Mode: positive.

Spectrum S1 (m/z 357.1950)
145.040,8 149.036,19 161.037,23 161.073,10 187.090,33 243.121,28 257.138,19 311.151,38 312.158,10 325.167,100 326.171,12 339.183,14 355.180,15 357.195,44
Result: Mass differences fit H2O to 339.183, CH4O to 325.167, C2H6O to 311.151. Retention time: 4.1 min.

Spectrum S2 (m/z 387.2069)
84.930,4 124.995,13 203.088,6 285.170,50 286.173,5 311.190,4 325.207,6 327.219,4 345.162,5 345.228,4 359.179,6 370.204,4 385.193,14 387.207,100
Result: Unassigned. Retention time: 4.2 min.

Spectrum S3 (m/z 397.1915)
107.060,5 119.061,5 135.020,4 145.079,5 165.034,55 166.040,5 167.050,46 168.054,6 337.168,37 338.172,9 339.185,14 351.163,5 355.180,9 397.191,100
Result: Mass differences fit C2H2O to 355.180. Retention time: 4.3 min.

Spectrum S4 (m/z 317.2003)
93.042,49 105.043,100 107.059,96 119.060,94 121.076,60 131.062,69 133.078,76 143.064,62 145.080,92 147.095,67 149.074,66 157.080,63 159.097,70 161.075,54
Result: By mass alone: 119.060 C7H7N2+. Retention time: 4.3 min.

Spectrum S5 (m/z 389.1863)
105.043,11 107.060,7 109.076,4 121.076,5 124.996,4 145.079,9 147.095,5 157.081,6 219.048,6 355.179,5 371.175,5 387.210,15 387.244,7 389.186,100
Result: Tentative composition C24H25N2O3+. A better scan would help confirm this. Retention time: 4.3 min.

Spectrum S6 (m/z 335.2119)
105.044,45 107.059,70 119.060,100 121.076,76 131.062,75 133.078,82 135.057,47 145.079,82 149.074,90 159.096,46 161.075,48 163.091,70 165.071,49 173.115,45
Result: By mass alone: 119.060 C7H7N2+. Retention time: 4.3 min.

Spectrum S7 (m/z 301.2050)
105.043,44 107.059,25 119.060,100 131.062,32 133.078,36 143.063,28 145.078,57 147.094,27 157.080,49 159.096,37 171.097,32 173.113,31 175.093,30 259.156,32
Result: Unassigned. Retention time: 4.4 min.

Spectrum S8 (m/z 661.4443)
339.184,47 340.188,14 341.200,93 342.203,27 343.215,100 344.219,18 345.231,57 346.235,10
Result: Candidate ion formulas, none certain: C37H61N2O8+ (score 0.13, explains 100%). Retention time: 4.4 min.

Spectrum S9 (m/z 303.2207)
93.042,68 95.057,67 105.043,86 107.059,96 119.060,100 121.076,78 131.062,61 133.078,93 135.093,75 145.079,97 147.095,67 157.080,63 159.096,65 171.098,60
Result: Unassigned. Retention time: 4.4 min.

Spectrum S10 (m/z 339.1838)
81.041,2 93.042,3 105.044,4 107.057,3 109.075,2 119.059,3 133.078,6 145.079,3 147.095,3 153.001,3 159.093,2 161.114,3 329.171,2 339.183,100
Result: Tentative composition C19H23N4O2+. A better scan would help confirm this. Retention time: 4.4 min.

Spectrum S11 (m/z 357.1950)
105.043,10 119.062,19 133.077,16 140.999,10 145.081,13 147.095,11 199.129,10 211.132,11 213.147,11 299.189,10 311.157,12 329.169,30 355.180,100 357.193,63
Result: No annotation. Retention time: 4.4 min.

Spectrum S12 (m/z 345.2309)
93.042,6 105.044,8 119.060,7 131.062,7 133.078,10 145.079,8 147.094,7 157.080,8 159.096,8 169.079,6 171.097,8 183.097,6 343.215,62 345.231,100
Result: By mass alone: 119.060 C7H7N2+. Retention time: 4.5 min.

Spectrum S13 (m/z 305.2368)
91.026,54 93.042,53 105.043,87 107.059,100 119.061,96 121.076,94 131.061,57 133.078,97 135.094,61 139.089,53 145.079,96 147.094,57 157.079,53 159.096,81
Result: No confident match or formula. Retention time: 4.5 min.

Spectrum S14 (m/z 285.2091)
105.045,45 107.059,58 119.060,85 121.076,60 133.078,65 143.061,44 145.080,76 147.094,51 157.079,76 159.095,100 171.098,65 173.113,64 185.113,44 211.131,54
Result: By mass alone: 105.045 C6H5N2+. Retention time: 4.6 min.

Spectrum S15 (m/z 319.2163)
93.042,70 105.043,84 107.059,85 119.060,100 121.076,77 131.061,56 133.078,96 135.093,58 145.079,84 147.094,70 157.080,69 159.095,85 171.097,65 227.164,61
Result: By mass alone: 119.060 C7H7N2+. Retention time: 4.6 min.

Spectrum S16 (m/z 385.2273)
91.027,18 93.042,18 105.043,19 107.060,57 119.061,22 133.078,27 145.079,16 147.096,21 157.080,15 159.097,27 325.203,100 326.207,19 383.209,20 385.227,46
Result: By mass alone: 119.061 C7H7N2+. Retention time: 4.6 min.

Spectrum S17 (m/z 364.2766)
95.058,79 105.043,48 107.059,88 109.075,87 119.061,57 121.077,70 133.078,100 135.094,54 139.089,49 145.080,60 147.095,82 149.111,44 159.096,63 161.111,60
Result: By mass alone: 119.061 C7H7N2+. Retention time: 4.6 min.

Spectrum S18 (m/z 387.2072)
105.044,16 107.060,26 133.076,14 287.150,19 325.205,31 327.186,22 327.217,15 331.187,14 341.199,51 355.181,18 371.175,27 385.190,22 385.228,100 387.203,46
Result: Mass differences fit CH4O to 355.181, C2H4O2 to 327.186. By mass alone: 107.060 C6H7N2+. Retention time: 4.6 min.

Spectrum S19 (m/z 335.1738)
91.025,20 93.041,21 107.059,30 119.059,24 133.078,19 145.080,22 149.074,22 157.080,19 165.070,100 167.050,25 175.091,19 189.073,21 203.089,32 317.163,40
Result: Mass differences fit H2O to 317.163. By mass alone: 165.070 C13H9+. Retention time: 4.7 min.

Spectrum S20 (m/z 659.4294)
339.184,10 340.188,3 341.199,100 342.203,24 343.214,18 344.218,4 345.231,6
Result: Tentative composition C40H60NaO6+. Another ion of the same compound would help confirm this. Some main peaks are unassigned, so the spectrum may be mixed. Retention time: 4.7 min.

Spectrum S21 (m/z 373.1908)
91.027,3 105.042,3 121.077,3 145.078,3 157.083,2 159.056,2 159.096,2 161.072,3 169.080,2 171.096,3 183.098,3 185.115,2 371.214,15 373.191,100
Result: No annotation. Retention time: 4.8 min.

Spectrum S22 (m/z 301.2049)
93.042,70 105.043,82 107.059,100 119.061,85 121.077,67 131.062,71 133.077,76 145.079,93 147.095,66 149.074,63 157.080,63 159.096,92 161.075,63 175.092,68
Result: Not annotated. Retention time: 4.8 min.

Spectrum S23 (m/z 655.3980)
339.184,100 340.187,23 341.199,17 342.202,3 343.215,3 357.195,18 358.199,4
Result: Tentative composition C40H56NaO6+. Some main peaks are unassigned, so the spectrum may be mixed. Retention time: 4.8 min.

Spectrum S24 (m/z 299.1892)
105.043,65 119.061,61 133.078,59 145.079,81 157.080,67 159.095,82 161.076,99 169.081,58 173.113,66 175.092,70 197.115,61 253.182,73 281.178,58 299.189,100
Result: Mass differences fit H2O to 281.178. Retention time: 4.8 min.

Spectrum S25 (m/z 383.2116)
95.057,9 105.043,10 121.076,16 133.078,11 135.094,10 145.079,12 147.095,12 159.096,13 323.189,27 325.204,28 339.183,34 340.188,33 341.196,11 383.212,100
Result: Mass differences fit C2H4O2 to 323.189. Retention time: 4.9 min.

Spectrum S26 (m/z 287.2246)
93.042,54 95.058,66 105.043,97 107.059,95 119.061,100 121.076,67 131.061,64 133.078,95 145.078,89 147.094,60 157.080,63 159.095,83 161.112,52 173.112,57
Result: By mass alone: 119.061 C7H7N2+. Retention time: 4.9 min.

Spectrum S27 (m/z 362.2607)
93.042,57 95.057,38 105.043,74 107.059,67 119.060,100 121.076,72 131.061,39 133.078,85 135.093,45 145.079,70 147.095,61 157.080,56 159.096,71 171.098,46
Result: By mass alone: 131.061 C8H7N2+, 119.060 C7H7N2+. Retention time: 4.9 min.

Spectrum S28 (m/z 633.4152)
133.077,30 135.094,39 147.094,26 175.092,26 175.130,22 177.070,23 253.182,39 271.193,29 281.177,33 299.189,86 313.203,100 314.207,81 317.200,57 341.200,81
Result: Tentative composition C40H57O6+. Another ion of the same compound would help confirm this. Some main peaks are unassigned, so the spectrum may be mixed. Retention time: 4.9 min.

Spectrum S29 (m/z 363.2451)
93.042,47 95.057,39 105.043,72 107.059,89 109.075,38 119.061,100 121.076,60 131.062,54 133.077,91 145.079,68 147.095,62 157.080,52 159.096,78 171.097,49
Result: By mass alone: 119.061 C7H7N2+. Retention time: 4.9 min.

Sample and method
Species: Sarcophyton glaucum
MS platform: maXis
Study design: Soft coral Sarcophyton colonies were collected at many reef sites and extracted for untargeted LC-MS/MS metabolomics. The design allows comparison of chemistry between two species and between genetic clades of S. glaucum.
Method: C18 reverse phase, ESI positive, maXis
Material: soft coral tissue, dried
Extract: dichloromethane-methanol (1:1)
Latitude and longitude as deposited: 6.98 N, 134.22 E
Genotype: clade F
Data set: Sarcophyton coral samples from Palau
Tags: coral
